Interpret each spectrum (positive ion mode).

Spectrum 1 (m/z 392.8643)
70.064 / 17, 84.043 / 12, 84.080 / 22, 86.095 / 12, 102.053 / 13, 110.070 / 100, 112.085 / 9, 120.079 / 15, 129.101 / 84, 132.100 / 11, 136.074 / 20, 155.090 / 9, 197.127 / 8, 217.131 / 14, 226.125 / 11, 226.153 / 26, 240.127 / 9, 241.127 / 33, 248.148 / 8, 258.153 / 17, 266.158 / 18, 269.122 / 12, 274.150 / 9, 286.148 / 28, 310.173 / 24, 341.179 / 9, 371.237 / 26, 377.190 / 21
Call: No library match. No confident formula. Fragments with one fitting formula: 102.053 C4H8NO2+, 86.095 C5H12N+, 84.080 C5H10N+, 70.064 C4H8N+. tR 2.9 min.

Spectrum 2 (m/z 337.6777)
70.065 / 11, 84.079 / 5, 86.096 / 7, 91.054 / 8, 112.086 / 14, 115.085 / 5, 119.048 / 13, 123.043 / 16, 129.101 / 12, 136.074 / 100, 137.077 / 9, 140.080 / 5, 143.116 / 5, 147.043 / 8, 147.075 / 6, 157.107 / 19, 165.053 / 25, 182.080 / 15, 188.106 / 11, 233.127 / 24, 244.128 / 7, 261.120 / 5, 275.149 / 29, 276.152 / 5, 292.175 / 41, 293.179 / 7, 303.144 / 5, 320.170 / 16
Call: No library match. No confident formula. Fragments with one fitting formula: 86.096 C5H12N+, 70.065 C4H8N+. tR 2.8 min.

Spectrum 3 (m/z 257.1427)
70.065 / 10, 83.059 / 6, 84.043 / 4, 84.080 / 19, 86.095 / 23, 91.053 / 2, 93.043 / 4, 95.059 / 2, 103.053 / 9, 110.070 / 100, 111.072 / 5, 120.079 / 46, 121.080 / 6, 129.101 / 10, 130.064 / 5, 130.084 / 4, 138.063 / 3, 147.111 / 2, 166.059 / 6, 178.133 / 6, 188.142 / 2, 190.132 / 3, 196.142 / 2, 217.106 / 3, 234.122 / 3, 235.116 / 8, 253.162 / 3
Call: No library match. No confident formula. Fragments with one fitting formula: 86.095 C5H12N+, 84.080 C5H10N+, 70.065 C4H8N+. tR 2.9 min.

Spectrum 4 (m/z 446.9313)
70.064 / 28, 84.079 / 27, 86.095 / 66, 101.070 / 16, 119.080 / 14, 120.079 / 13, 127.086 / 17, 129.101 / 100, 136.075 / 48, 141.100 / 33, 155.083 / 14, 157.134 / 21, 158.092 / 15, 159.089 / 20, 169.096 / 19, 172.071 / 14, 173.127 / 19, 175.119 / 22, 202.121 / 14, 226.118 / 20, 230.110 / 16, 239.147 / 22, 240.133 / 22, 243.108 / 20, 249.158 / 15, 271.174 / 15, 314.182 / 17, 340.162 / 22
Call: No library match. No confident formula. Fragments with one fitting formula: 157.134 C8H17N2O+, 101.070 C4H9N2O+, 86.095 C5H12N+, 84.079 C5H10N+, 70.064 C4H8N+. tR 2.8 min.

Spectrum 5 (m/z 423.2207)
84.043 / 2, 91.053 / 3, 119.047 / 6 C8H7O+, 132.100 / 6 C6H14NO2+, 136.074 / 100 C8H10NO+, 137.077 / 10, 147.042 / 7 C9H7O2+, 164.068 / 2, 181.095 / 21 C9H13N2O2+, 182.098 / 2, 197.127 / 8 C10H17N2O2+, 202.085 / 5 C12H12NO2+, 242.148 / 17 C11H20N3O3+, 243.132 / 9 C11H19N2O4+, 258.074 / 4, 275.100 / 2, 292.126 / 3
Call: Likely formula C20H30N4O6 ([M+H]+, ion C20H31N4O6+). A better scan would help confirm this. Confidence 0.70. tR 2.9 min.
Structure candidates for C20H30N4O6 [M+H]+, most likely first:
NCCCCN(CCCN)C(=O)C(Cc1ccc(O)cc1)NC(=O)C1OC1C(=O)O (10%)
Tyr-Gln-Leu, CC(C)CC(NC(=O)C(CCC(N)=O)NC(=O)C(N)Cc1ccc(O)cc1)C(=O)O (7%)
Gln-Tyr-Ile, CCC(C)C(NC(=O)C(Cc1ccc(O)cc1)NC(=O)C(N)CCC(N)=O)C(=O)O (3%)
none of these (80%)

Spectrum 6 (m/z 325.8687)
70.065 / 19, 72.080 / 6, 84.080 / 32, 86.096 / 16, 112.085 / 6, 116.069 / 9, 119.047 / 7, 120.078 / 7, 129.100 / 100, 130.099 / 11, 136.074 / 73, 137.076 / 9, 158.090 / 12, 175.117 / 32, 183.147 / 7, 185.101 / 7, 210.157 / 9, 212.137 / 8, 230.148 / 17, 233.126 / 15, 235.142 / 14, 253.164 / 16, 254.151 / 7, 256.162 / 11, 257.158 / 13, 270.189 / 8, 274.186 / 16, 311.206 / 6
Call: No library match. No confident formula. Fragments with one fitting formula: 116.069 C5H10NO2+, 86.096 C5H12N+, 84.080 C5H10N+, 72.080 C4H10N+, 70.065 C4H8N+. tR 2.9 min.

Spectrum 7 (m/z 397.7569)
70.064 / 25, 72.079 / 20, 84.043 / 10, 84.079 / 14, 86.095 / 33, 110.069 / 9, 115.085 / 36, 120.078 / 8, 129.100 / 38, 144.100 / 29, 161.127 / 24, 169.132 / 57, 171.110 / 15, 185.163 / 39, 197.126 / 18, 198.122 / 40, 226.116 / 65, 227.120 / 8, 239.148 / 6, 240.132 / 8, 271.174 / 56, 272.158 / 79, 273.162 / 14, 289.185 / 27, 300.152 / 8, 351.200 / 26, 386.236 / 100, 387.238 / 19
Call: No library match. No confident formula. Fragments with one fitting formula: 115.085 C5H11N2O+, 86.095 C5H12N+, 84.079 C5H10N+, 72.079 C4H10N+, 70.064 C4H8N+. tR 2.9 min.

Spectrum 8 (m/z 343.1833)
70.064 / 17 C4H8N+, 84.044 / 4, 84.080 / 18 C5H10N+, 110.070 / 100, 111.073 / 8, 120.080 / 15, 129.100 / 21, 139.121 / 5 C8H15N2+, 144.100 / 38 C7H14NO2+, 145.104 / 3, 155.091 / 7, 161.128 / 34 C7H17N2O2+, 168.112 / 3, 181.132 / 3, 184.107 / 6, 203.120 / 4, 217.132 / 9 C13H17N2O+, 226.128 / 4 C8H20NO6+, 231.121 / 4, 240.129 / 4, 248.149 / 8 C11H22NO5+ (C5H5NO lost), 249.133 / 6, 258.179 / 41, 259.183 / 4, 266.160 / 12, 274.150 / 3, 313.187 / 6, 341.178 / 6
Call: Ion formula probably C16H27N2O6+. Another ion of the same compound would help confirm this. Confidence 0.56. tR 2.8 min.

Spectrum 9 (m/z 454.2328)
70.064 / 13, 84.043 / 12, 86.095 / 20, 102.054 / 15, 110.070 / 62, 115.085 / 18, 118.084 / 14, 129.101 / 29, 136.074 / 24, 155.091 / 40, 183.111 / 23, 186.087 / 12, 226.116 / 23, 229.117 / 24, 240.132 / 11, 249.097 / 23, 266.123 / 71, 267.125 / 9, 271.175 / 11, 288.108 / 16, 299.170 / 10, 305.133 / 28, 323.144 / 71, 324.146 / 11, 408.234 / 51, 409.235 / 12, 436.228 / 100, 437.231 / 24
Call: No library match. No confident formula. Fragments with one fitting formula: 118.084 C5H12NO2+, 115.085 C5H11N2O+, 102.054 C4H8NO2+, 86.095 C5H12N+, 70.064 C4H8N+. tR 2.8 min.

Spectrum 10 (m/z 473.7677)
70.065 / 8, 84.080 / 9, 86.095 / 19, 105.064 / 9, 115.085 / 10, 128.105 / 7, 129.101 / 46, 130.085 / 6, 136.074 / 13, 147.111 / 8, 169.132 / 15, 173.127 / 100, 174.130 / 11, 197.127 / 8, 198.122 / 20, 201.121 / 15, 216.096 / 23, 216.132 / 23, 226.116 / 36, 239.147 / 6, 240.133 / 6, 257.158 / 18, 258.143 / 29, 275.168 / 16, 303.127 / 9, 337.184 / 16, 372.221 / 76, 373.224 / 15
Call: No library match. No confident formula. Fragments with one fitting formula: 115.085 C5H11N2O+, 86.095 C5H12N+, 84.080 C5H10N+, 70.065 C4H8N+. tR 2.9 min.

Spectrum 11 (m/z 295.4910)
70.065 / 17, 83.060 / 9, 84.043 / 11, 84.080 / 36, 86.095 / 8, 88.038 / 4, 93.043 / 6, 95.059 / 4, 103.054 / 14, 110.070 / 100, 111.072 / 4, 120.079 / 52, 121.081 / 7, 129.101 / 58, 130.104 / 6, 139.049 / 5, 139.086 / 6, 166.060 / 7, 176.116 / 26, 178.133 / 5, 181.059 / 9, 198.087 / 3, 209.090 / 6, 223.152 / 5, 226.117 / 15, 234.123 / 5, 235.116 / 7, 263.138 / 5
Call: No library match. No confident formula. Fragments with one fitting formula: 86.095 C5H12N+, 84.080 C5H10N+, 70.065 C4H8N+. tR 2.8 min.

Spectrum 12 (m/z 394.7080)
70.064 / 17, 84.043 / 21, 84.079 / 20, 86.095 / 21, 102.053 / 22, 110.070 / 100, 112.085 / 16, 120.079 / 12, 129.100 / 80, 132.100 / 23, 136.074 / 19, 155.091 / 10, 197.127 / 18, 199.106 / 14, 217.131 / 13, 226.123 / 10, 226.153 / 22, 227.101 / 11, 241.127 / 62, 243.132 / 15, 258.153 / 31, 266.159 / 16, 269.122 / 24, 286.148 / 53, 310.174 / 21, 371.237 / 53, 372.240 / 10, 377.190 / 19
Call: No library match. No confident formula. Fragments with one fitting formula: 102.053 C4H8NO2+, 86.095 C5H12N+, 84.079 C5H10N+, 70.064 C4H8N+. tR 2.9 min.

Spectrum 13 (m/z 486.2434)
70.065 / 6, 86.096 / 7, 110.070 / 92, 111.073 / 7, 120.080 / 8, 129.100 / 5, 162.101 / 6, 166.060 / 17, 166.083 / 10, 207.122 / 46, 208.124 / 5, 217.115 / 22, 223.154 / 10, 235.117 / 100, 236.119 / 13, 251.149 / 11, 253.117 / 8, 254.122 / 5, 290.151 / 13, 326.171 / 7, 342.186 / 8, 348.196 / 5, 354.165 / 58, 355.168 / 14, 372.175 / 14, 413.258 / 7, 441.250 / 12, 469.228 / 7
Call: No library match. No confident formula. Fragments with one fitting formula: 86.096 C5H12N+, 70.065 C4H8N+. tR 2.8 min.

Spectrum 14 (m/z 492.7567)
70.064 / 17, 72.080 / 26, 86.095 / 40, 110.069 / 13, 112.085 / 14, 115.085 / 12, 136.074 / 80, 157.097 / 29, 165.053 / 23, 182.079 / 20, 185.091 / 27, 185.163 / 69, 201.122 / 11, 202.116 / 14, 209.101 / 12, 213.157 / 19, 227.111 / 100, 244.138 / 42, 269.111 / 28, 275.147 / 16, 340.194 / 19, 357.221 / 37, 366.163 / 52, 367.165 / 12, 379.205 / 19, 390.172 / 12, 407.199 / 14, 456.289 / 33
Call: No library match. No confident formula. Fragments with one fitting formula: 115.085 C5H11N2O+, 86.095 C5H12N+, 72.080 C4H10N+, 70.064 C4H8N+. tR 2.9 min.

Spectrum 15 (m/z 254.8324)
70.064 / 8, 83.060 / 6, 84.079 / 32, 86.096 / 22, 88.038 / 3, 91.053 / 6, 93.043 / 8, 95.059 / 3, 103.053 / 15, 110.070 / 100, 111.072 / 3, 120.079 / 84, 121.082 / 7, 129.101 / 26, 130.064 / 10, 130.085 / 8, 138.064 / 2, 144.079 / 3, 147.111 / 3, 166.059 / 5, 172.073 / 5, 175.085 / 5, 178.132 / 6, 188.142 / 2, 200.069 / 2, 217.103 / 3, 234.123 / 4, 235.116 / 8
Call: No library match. No confident formula. tR 2.8 min.

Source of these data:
Sample origin: Mus musculus
Instrument: impact
Study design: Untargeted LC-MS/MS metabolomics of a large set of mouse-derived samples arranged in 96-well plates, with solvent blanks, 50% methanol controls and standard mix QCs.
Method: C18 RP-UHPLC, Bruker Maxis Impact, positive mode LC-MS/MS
Keywords: GNPS, Metabolomics, mus musculus
MassIVE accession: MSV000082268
